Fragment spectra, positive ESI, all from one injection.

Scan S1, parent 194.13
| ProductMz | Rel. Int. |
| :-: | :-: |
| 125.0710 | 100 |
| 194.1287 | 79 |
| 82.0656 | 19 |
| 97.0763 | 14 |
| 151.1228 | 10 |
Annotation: Fragments with one fitting formula: 151.1228 C9H15N2+, 97.0763 C5H9N2+, 82.0656 C5H8N+. RT 3.0 min.

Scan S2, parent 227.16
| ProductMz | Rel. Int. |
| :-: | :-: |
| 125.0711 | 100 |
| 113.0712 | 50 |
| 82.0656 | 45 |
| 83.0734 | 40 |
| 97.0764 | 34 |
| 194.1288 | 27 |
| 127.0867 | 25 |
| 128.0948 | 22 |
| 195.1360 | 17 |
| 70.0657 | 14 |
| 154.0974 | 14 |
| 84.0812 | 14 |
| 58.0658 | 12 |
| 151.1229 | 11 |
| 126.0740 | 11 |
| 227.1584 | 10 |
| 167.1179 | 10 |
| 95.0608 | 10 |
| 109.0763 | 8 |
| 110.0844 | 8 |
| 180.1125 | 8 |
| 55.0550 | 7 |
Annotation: Fragments with one fitting formula: 154.0974 C7H12N3O+, 97.0764 C5H9N2+, 95.0608 C5H7N2+, 84.0812 C5H10N+, 82.0656 C5H8N+, 70.0657 C4H8N+, 58.0658 C3H8N+, 55.0550 C4H7+. RT 3.0 min.

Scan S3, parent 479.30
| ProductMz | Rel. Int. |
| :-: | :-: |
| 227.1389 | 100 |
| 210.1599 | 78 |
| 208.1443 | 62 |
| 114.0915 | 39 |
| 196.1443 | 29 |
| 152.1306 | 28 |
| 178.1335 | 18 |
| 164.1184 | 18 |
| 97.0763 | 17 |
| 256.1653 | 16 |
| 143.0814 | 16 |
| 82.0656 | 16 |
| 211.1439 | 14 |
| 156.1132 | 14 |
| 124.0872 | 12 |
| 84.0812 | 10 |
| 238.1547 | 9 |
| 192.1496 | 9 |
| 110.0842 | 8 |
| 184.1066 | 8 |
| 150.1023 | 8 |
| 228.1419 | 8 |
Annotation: Fragments with one fitting formula: 164.1184 C9H14N3+, 156.1132 C7H14N3O+, 150.1023 C8H12N3+, 143.0814 C6H11N2O2+, 124.0872 C6H10N3+, 114.0915 C6H12NO+, 97.0763 C5H9N2+, 84.0812 C5H10N+, 82.0656 C5H8N+. RT 3.0 min.

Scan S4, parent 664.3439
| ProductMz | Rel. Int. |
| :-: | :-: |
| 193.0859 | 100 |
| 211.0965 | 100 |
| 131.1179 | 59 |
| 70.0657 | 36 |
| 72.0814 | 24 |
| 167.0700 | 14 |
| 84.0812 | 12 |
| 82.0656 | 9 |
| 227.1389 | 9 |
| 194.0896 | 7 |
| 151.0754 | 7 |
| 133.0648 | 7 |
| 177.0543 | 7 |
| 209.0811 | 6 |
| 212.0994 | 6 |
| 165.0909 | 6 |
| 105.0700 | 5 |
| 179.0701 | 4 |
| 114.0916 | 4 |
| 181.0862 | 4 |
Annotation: Fragments with one fitting formula: 84.0812 C5H10N+, 82.0656 C5H8N+, 72.0814 C4H10N+, 70.0657 C4H8N+. Often a marker: 70.0657 (proline immonium); isomers are possible. RT 3.0 min.

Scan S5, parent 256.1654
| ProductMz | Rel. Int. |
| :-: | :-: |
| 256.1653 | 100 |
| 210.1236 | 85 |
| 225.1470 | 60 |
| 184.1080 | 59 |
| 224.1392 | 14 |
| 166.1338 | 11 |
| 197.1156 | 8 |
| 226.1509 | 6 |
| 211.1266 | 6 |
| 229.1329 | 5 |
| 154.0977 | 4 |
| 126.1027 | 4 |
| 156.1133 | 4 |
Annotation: Fragments with one fitting formula: 166.1338 C9H16N3+. RT 3.0 min.

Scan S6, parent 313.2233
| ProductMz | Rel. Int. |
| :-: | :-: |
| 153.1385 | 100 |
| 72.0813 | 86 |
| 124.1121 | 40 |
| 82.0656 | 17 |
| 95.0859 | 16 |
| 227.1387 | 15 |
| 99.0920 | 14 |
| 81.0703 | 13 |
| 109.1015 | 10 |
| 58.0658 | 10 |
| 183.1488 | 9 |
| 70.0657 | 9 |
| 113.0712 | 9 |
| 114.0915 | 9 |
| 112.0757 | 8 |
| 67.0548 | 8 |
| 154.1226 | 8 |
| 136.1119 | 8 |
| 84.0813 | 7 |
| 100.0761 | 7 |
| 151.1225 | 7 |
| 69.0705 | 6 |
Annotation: Fragments with one fitting formula: 153.1385 C9H17N2+, 151.1225 C9H15N2+, 136.1119 C9H14N+, 124.1121 C8H14N+, 114.0915 C6H12NO+, 113.0712 C5H9N2O+, 112.0757 C6H10NO+, 109.1015 C8H13+, 100.0761 C5H10NO+, 99.0920 C5H11N2+, 95.0859 C7H11+, 84.0813 C5H10N+, 82.0656 C5H8N+, 81.0703 C6H9+, 72.0813 C4H10N+, 70.0657 C4H8N+, 69.0705 C5H9+, 67.0548 C5H7+, 58.0658 C3H8N+. RT 3.0 min.

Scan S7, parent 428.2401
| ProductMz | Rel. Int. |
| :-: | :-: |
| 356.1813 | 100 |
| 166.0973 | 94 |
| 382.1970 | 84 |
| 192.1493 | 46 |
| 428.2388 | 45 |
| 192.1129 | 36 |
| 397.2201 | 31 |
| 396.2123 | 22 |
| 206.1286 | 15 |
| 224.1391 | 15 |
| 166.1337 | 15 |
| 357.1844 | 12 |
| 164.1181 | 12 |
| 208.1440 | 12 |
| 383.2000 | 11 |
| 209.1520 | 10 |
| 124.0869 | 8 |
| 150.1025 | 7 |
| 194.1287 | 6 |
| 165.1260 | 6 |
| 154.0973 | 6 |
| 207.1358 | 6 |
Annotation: Fragments with one fitting formula: 166.1337 C9H16N3+, 166.0973 C8H12N3O+, 164.1181 C9H14N3+, 154.0973 C7H12N3O+, 150.1025 C8H12N3+, 124.0869 C6H10N3+. RT 3.0 min.

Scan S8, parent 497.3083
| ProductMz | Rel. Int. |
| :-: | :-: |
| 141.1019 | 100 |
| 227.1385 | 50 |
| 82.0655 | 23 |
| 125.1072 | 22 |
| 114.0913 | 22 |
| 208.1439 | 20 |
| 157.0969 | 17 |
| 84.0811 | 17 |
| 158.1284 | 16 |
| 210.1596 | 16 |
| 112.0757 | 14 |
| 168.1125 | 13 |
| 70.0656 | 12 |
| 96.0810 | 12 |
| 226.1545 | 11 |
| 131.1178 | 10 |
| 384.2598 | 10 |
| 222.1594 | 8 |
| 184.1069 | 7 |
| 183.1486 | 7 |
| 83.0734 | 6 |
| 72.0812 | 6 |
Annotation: Fragments with one fitting formula: 158.1284 C7H16N3O+, 125.1072 C7H13N2+, 96.0810 C6H10N+, 84.0811 C5H10N+, 82.0655 C5H8N+, 72.0812 C4H10N+, 70.0656 C4H8N+. Often a marker: 84.0811 (lysine or pipecolate immonium); isomers are possible. RT 3.0 min.

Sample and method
Organism: Euphorbiaceae
MS platform: Q-Exactive Plus
Preparation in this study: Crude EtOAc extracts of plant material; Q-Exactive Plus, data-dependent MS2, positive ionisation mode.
Setting: New Caledonia
Material: plant crude extract
Method: Q-Exactive Plus, ddMS2, positive mode
Extract: ethyl acetate
Data set: New Caledonian Euphorbiaceae part1
